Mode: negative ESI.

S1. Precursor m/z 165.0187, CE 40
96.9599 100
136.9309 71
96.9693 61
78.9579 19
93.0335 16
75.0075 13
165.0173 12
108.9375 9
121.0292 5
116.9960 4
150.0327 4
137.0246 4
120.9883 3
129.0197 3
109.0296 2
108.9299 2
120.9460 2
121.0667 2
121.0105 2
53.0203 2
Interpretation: Best ion formula, uncertain: C8H5O4-. Some main peaks are unassigned, so the spectrum may be mixed. The spectrum may be mixed. It comes off at 2.9 min.

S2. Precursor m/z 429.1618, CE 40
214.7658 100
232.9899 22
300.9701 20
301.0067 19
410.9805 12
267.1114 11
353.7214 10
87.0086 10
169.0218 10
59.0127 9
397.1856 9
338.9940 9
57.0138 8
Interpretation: No annotation. The spectrum may be mixed. It comes off at 2.3 min.

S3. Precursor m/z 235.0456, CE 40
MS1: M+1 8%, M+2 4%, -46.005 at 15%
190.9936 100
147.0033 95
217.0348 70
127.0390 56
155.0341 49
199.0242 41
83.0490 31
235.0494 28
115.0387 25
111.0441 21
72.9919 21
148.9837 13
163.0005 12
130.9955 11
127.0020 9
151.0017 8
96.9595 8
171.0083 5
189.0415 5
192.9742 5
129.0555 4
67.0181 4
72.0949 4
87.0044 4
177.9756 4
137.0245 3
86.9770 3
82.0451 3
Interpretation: Best ion formula, uncertain: C8H11O8-. It comes off at 2.3 min.

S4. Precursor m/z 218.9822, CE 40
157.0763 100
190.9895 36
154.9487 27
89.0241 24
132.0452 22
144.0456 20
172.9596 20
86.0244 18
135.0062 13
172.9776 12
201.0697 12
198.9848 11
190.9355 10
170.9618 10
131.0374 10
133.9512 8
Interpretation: No confident match or formula. The spectrum may be mixed. It comes off at 2.9 min.

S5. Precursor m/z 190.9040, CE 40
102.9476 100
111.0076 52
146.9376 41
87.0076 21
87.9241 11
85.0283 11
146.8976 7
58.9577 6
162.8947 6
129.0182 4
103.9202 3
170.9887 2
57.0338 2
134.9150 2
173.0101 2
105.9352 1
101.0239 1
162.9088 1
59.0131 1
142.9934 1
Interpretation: Reads as inorganic or metal-containing ion. The spectrum may be mixed. It comes off at 3.4 min.

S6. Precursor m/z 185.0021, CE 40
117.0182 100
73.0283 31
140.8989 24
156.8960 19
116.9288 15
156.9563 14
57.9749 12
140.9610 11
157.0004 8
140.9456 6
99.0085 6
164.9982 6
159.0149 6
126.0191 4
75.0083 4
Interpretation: No confident match or formula. The spectrum may be mixed. It comes off at 2.9 min.

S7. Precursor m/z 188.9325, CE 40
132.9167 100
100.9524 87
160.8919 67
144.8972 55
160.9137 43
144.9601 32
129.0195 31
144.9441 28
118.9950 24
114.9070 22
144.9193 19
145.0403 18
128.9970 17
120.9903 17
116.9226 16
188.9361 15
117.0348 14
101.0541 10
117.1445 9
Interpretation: Reads as inorganic or metal-containing ion. The spectrum may be mixed. It comes off at 2.7 min.

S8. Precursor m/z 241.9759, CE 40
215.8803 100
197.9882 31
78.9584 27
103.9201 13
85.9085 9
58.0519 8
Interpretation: Reads as inorganic or metal-containing ion. The spectrum may be mixed. It comes off at 3.5 min.

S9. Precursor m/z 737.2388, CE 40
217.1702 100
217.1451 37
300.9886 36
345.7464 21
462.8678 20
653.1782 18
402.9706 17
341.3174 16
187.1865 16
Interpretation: Formula candidates: C33H41N2O17-, score 0.09. It comes off at 2.1 min.

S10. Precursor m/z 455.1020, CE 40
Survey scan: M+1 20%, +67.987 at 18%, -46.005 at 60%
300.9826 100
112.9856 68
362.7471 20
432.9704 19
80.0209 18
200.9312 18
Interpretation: Formula candidates: C22H20FN4O2S2-, score 0.23. It comes off at 2.1 min.

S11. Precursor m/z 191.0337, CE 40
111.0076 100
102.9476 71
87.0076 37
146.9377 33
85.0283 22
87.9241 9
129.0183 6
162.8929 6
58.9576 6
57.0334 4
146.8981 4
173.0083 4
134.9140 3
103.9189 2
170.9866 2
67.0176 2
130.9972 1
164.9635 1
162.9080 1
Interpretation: Reads as inorganic or metal-containing ion. The spectrum may be mixed. It comes off at 2.8 min.

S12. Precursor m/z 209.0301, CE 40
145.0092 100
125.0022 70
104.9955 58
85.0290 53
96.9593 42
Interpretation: Best ion formula, uncertain: C6H9O8-. This ion alone may not settle the call. Some main peaks are unassigned, so the spectrum may be mixed. The spectrum may be mixed. It comes off at 3.2 min.

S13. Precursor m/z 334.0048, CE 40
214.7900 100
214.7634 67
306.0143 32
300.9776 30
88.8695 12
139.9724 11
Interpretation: Reads as inorganic or metal-containing ion. It comes off at 2.9 min.

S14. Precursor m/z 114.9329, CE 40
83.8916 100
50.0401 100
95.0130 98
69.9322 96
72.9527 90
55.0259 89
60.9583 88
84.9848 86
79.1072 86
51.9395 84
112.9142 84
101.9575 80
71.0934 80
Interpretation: Reads as inorganic or metal-containing ion. The spectrum may be mixed. It comes off at 2.4 min.

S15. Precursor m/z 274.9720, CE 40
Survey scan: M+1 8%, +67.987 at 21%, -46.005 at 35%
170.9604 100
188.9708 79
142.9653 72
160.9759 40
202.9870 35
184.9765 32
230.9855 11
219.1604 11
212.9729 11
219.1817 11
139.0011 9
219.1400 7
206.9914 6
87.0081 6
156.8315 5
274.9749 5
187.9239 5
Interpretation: Reads as inorganic or metal-containing ion. It comes off at 2.3 min.

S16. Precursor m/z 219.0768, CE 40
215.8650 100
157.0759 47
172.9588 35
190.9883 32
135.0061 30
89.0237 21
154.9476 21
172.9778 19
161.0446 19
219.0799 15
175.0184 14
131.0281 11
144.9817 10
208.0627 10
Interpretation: Unassigned. The spectrum may be mixed. It comes off at 3.5 min.

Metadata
Source: Triticum aestivum
Acquired on: Thermo Q Exactive HF-X Orbitrap
Study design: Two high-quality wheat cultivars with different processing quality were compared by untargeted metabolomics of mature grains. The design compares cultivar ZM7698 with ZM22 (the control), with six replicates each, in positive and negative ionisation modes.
Method: negative polarity, C18
Material: grain
Extract: 80% methanol
Strain: Zhengmai 7698
This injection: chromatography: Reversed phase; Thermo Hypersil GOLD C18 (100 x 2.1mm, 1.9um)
Dataset: Comparative untargeted metabolomics analysis the wheat grains in cultivars zhengmai 7698 and zhoumai 22
Accession: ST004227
